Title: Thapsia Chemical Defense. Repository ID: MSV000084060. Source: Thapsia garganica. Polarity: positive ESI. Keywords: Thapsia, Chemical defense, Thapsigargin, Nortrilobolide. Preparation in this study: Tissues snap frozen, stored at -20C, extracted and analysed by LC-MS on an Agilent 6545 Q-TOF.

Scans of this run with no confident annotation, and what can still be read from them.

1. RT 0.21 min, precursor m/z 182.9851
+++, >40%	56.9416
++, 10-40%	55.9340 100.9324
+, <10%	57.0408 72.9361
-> Likely inorganic or metal-containing ion. Estimated probability 0.80.

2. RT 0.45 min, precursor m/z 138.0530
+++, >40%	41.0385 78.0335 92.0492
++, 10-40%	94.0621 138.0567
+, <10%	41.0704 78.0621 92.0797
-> The ion is C5H9NNaO2+. This ion alone may not settle the call. Estimated probability 0.94.
Annotated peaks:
- 41.0385 C3H5+ loss of C2H4NNaO2
- 78.0335 C5H4N+ loss of H5NaO2
- 94.0621 C4H9NNa+ loss of CO2

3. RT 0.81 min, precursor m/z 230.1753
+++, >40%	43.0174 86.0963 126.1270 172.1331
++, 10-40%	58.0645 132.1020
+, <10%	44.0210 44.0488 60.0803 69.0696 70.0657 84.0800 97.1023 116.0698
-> Ion C12H24NO3+, likely [M+H]+ of C12H23NO3; structure open. Likely class: Carboxylic acids and derivatives. Estimated probability 0.90.
Annotated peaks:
- 43.0174 C2H3O+
- 44.0488 C2H6N+
- 58.0645 C3H8N+
- 69.0696 C5H9+
- 70.0657 C4H8N+
- 84.0800 C5H10N+
- 86.0963 C5H12N+
- 116.0698 C5H10NO2+
- 126.1270 C8H16N+
- 132.1020 C6H14NO2+ loss of C6H10O
- 172.1331 C9H18NO2+ loss of C3H6O
Structure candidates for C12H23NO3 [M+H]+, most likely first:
- 4-methyl-2-[(2-methyl-4-oxopentan-2-yl)amino]pentanoic acid, CC(=O)CC(C)(C)NC(CC(C)C)C(=O)O, p=8%
- CCC(C)C(NC(C)(C)CC(C)=O)C(=O)O (in silico), p=5%
- none of these, p=87%

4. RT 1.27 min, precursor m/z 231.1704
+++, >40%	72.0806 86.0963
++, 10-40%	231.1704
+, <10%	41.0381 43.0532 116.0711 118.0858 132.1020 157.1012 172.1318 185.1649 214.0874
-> Tentatively ValylIsoleucine, CCC(C)C(NC(=O)C(N)C(C)C)C(=O)O or a related isomer (C11H22N2O3, [M+H]+). Likely class: Carboxylic acids and derivatives. Estimated probability 0.54.
Annotated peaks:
- 72.0806 C4H10N+
- 86.0963 C5H12N+
- 132.1020 C6H14NO2+ loss of C5H9NO
- 185.1649 C10H21N2O+ loss of CH2O2
- 231.1704 C11H23N2O3+ (precursor)

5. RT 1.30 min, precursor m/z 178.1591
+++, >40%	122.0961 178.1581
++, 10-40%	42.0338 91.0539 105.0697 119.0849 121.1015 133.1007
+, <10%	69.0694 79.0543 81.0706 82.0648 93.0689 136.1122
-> Ion C12H20N+, likely [M+H]+ of C12H19N; structure open. Estimated probability 0.88.
Annotated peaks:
- 42.0338 C2H4N+
- 69.0694 C5H9+
- 79.0543 C6H7+ loss of C6H13N
- 81.0706 C6H9+ loss of C6H11N
- 82.0648 C5H8N+ loss of C7H12
- 91.0539 C7H7+ loss of C5H13N
- 93.0689 C7H9+ loss of C5H11N
- 105.0697 C8H9+ loss of C4H11N
- 119.0849 C9H11+ loss of C3H9N
- 121.1015 C9H13+ loss of C3H7N
- 122.0961 C8H12N+ loss of C4H8
- 133.1007 C10H13+ loss of C2H7N
- 136.1122 C9H14N+ loss of C3H6
- 178.1581 C12H20N+ (precursor)

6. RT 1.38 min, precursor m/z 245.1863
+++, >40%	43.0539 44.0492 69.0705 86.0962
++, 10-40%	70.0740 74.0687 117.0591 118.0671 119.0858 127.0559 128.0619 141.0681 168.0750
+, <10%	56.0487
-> Tentatively Leucylleucine, CC(C)CC(N)C(=O)NC(CC(C)C)C(=O)O or a related isomer (C12H24N2O3, [M+H]+). Likely class: Carboxylic acids and derivatives. Estimated probability 0.65.
Annotated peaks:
- 43.0539 C3H7+
- 44.0492 C2H6N+
- 56.0487 C3H6N+
- 69.0705 C5H9+
- 86.0962 C5H12N+
- 119.0858 C9H11+
- 128.0619 C10H8+•
Structure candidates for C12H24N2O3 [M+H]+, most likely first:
- Leucylleucine, CC(C)CC(N)C(=O)NC(CC(C)C)C(=O)O, p=65%
- H-Leu-Ile-OH, CCC(C)C(NC(=O)C(N)CC(C)C)C(=O)O, p=4%
- none of these, p=31%

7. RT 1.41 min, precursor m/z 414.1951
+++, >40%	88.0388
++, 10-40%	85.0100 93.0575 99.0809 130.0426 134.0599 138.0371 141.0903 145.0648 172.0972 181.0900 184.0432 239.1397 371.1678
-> By mass alone: 99.0809 C6H11O+, 88.0388 C3H6NO2+.

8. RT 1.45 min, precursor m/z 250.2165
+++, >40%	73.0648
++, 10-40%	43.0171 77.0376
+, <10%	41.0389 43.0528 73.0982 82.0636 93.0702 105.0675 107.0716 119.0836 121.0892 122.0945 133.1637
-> Tentative composition C16H28NO+. Estimated probability 0.83.
Annotated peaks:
- 41.0389 C3H5+
- 43.0171 C2H3O+
- 73.0648 C4H9O+
- 77.0376 C6H5+
